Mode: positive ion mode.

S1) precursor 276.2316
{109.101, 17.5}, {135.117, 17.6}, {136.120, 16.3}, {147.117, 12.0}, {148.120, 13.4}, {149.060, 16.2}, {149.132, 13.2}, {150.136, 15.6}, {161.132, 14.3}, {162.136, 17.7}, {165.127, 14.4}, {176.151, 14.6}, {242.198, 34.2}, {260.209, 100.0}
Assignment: The ion is C18H30NO+. A better scan would help confirm this. Some main peaks are unassigned, so the spectrum may be mixed. RT = 9.0 min

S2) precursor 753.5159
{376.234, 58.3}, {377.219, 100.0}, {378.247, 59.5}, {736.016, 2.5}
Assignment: Ranked ion formulas (unconfirmed): C41H74N2O8P+ (score 0.30, explains 84%). RT = 8.0 min

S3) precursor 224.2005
{95.085, 18.9} <C7H11+>, {109.101, 25.2} <C8H13+>, {114.091, 8.3} <C6H12NO+>, {119.085, 8.1} <C9H11+>, {123.117, 18.1} <C9H15+>, {128.107, 6.5} <C7H14NO+ loss of C7H12>, {133.101, 16.5}, {147.117, 9.8} <C11H15+ loss of C3H11NO>, {163.148, 9.0} <C12H19+ loss of C2H7NO>, {165.054, 6.3}, {165.164, 20.4} <C12H21+ loss of C2H5NO>, {189.164, 81.2} <C14H21+ loss of H2O + NH3>, {207.174, 69.2} <C14H23O+ loss of NH3>, {224.201, 100.0} <precursor>
Assignment: A weak lead: FA 14:2 amide, C14H25NO, [M+H]+. RT = 6.8 min

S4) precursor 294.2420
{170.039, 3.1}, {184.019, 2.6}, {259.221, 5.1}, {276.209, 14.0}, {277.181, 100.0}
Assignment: Ion formula probably C18H32NO2+. Some main peaks are unassigned, so the spectrum may be mixed. RT = 8.7 min

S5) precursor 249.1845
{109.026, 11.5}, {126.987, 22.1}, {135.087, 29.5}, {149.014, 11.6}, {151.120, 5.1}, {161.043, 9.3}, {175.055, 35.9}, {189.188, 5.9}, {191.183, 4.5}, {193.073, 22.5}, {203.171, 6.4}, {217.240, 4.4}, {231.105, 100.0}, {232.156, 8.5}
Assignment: The ion is C16H25O2+. A better scan would help confirm this. Some main peaks are unassigned, so the spectrum may be mixed. RT = 8.7 min

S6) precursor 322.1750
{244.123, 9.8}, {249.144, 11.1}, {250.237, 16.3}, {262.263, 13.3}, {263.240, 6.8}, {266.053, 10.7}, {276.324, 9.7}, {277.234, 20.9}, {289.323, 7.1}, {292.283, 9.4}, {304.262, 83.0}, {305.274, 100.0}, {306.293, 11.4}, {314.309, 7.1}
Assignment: Ion formula probably C16H24N3O4+. A better scan would help confirm this. RT = 8.6 min

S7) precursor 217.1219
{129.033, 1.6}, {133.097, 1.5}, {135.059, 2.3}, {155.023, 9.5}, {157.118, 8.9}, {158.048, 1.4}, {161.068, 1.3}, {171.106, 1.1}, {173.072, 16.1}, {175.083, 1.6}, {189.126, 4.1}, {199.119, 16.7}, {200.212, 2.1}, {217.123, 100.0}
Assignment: Ion formula probably C14H17O2+. A better scan would help confirm this. RT = 7.5 min

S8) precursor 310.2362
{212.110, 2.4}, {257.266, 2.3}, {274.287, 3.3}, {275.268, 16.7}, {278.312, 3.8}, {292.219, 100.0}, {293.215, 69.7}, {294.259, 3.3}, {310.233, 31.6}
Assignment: The ion is C18H32NO3+. A better scan would help confirm this. Some main peaks are unassigned, so the spectrum may be mixed. RT = 8.6 min

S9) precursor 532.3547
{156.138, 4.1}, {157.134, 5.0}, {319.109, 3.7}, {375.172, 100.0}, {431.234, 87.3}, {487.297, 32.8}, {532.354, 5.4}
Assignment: Ranked ion formulas (unconfirmed): C30H50N3O3S+ (score 0.18, explains 73%). Mass differences fit C2H7N to 487.297. Fragments with one fitting formula: 157.134 C8H17N2O+. RT = 7.7 min

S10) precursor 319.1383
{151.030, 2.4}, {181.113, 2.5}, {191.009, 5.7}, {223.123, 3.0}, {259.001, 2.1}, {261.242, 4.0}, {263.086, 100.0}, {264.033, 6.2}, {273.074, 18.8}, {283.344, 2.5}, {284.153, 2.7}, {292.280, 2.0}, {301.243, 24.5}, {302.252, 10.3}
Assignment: Ion formula probably C14H23O8+. This ion alone may not settle the call. Some main peaks are unassigned, so the spectrum may be mixed. RT = 7.0 min

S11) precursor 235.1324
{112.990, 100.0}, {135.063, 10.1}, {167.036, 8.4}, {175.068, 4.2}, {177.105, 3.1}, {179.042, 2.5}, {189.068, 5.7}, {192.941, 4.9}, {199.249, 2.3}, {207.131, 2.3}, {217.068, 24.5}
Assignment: The ion is C14H19O3+. A better scan would help confirm this. Some main peaks are unassigned, so the spectrum may be mixed. RT = 6.9 min

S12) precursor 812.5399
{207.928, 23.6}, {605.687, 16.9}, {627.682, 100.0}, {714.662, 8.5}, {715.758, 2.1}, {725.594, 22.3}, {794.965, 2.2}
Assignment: Ion formula probably C44H79NO10P+. A better scan would help confirm this. Some main peaks are unassigned, so the spectrum may be mixed. RT = 6.9 min

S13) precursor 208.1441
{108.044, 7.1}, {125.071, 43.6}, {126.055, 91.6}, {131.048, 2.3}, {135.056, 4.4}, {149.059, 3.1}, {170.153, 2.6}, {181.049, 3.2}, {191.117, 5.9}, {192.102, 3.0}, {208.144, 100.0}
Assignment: Ion formula probably C11H18N3O+. RT = 7.8 min

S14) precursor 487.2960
{319.109, 19.2} <C17H20O4P+>, {375.171, 100.0} <C21H28O4P+>, {431.233, 15.3} <C25H36O4P+ loss of C4H8>
Assignment: Tentatively CC(C)(C)c1cc2c(c(C(C)(C)C)c1)OP(=O)(O)Oc1c(cc(C(C)(C)C)cc1C(C)(C)C)C2 (C29H43O4P, [M+H]+). Likely class: Organic phosphoric acids and derivatives. RT = 8.5 min.
Structure candidates for C29H43O4P [M+H]+, most likely first: CC(C)(C)c1cc2c(c(C(C)(C)C)c1)OP(=O)(O)Oc1c(cc(C(C)(C)C)cc1C(C)(C)C)C2, p=0.53; CC(C)(C)c1ccc2c(C(C)(C)C)c1Cc1c(C(C)(C)C)ccc(c1C(C)(C)C)OP(=O)(O)O2, p=0.04; COP1(=O)Oc2c(cc(C(C)(C)C)cc2C(C)(C)C)-c2cc(C(C)(C)C)cc(C(C)(C)C)c2O1, p=0.04; CC(C)(C)c1cc2c(c(C(C)(C)C)c1)Cc1c(cc(C(C)(C)C)cc1C(C)(C)C)OP(=O)(O)O2, p=0.04; other, p=0.35

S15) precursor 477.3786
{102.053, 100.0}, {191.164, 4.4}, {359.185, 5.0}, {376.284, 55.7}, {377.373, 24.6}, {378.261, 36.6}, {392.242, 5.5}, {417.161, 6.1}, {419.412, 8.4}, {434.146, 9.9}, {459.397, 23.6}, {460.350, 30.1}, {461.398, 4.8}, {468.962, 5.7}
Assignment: Ranked ion formulas (unconfirmed): C27H49N4O3+ (score 0.77, explains 42%). Top candidate: [M+H]+ of C27H48N4O3. Assuming C27H49N4O3+: fragment formulas: 376.284 C23H38NO3+, 191.164 C10H23O3+. RT = 8.4 min

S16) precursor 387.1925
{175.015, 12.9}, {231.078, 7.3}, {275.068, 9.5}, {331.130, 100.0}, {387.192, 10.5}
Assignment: Ranked ion formulas (unconfirmed): C19H32O6P+ (score 0.17, explains 100%). Mass differences fit C4H8 to 331.130. RT = 8.8 min

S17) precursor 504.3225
{128.107, 2.3}, {128.954, 2.2}, {319.108, 4.8} <C17H20O4P+>, {375.171, 100.0} <C21H28O4P+>, {377.261, 2.0}, {431.234, 61.8} <C25H36O4P+ loss of C4H11N>, {487.296, 14.9} <C29H44O4P+ loss of NH3>
Assignment: Ion formula probably C29H47NO4P+. RT = 7.4 min.
Structure candidates for C29H43O4P [M+NH4]+, most likely first: CC(C)(C)c1cc2c(c(C(C)(C)C)c1)OP(=O)(O)Oc1c(cc(C(C)(C)C)cc1C(C)(C)C)C2, p=0.47; other, p=0.53

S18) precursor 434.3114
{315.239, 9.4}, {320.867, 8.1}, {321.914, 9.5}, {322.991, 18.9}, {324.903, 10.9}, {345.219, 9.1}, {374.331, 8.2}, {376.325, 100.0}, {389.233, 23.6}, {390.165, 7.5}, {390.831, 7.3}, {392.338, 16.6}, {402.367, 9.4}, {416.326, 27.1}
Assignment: Ion formula probably C23H40N5O3+. A better scan would help confirm this. Some main peaks are unassigned, so the spectrum may be mixed. RT = 7.1 min

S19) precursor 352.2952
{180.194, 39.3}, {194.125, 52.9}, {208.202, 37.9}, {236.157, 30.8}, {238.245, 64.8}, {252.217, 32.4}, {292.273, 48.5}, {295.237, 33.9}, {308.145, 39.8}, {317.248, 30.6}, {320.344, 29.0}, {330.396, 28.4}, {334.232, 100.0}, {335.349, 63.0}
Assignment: Ion formula probably C20H38N3O2+. A better scan would help confirm this. RT = 8.7 min

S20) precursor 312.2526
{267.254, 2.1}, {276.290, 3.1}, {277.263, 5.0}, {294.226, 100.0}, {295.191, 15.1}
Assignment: The ion is C18H34NO3+. A better scan would help confirm this. Some main peaks are unassigned, so the spectrum may be mixed. RT = 9.0 min

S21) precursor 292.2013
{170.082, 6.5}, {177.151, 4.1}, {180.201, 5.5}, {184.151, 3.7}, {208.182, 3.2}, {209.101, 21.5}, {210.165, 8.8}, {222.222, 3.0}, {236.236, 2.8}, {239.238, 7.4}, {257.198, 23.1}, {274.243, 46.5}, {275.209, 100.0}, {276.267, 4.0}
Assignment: Ion formula probably C16H26N3O2+. A better scan would help confirm this. Some main peaks are unassigned, so the spectrum may be mixed. RT = 7.3 min

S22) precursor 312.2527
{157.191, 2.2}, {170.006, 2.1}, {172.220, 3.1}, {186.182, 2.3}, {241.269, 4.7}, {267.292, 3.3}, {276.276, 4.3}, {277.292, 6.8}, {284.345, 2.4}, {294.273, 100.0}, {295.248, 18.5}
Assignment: The ion is C18H34NO3+. A better scan would help confirm this. Some main peaks are unassigned, so the spectrum may be mixed. RT = 7.0 min

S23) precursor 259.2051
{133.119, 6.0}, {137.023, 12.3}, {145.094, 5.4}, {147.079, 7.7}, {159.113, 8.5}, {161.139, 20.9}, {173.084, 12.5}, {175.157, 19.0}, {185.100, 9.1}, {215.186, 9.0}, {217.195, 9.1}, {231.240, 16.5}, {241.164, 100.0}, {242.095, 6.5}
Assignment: Ion formula probably C18H27O+. A better scan would help confirm this. Some main peaks are unassigned, so the spectrum may be mixed. RT = 8.9 min

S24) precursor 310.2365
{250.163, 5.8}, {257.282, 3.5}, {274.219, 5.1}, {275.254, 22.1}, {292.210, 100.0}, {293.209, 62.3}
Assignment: The ion is C18H32NO3+. A better scan would help confirm this. RT = 7.1 min

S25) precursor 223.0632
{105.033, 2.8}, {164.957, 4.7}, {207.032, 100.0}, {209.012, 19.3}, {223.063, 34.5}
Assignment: Likely siloxane background ion. RT = 8.1 min

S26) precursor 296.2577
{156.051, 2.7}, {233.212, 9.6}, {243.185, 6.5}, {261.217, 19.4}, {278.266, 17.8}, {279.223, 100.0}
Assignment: Ion formula probably C18H34NO2+. Some main peaks are unassigned, so the spectrum may be mixed. RT = 7.6 min

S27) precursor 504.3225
{319.108, 6.6} <C17H20O4P+>, {375.171, 100.0} <C21H28O4P+>, {431.233, 65.7} <C25H36O4P+ loss of C4H11N>, {487.297, 16.9} <C29H44O4P+ loss of NH3>
Assignment: Ion formula probably C29H47NO4P+. RT = 8.5 min.
Structure candidates for C29H43O4P [M+NH4]+, most likely first: CC(C)(C)c1cc2c(c(C(C)(C)C)c1)OP(=O)(O)Oc1c(cc(C(C)(C)C)cc1C(C)(C)C)C2, p=0.47; other, p=0.53

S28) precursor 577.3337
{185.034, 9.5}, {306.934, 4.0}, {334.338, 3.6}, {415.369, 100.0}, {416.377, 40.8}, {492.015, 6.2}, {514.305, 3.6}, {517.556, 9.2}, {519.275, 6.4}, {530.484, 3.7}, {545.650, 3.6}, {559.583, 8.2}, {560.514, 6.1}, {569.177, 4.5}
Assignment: The ion is C30H50NaO9+. A better scan would help confirm this. RT = 8.9 min

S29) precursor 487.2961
{319.109, 18.6} <C17H20O4P+>, {375.171, 100.0} <C21H28O4P+>, {431.233, 15.2} <C25H36O4P+ loss of C4H8>
Assignment: Tentatively CC(C)(C)c1cc2c(c(C(C)(C)C)c1)OP(=O)(O)Oc1c(cc(C(C)(C)C)cc1C(C)(C)C)C2 (C29H43O4P, [M+H]+). Likely class: Organic phosphoric acids and derivatives. RT = 7.5 min.
Structure candidates for C29H43O4P [M+H]+, most likely first: CC(C)(C)c1cc2c(c(C(C)(C)C)c1)OP(=O)(O)Oc1c(cc(C(C)(C)C)cc1C(C)(C)C)C2, p=0.54; CC(C)(C)c1ccc2c(C(C)(C)C)c1Cc1c(C(C)(C)C)ccc(c1C(C)(C)C)OP(=O)(O)O2, p=0.04; COP1(=O)Oc2c(cc(C(C)(C)C)cc2C(C)(C)C)-c2cc(C(C)(C)C)cc(C(C)(C)C)c2O1, p=0.04; CC(C)(C)c1cc2c(c(C(C)(C)C)c1)Cc1c(cc(C(C)(C)C)cc1C(C)(C)C)OP(=O)(O)O2, p=0.04; other, p=0.34

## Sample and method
Organism: Homo sapiens
Acquired on: LTQ Orbitrap Velos
Method: lipidomics, positive mode
Time: 3 hours
Treatment: MERS-CoV delta16 mutant infection
Material: Calu-3 2B4 cells
Study: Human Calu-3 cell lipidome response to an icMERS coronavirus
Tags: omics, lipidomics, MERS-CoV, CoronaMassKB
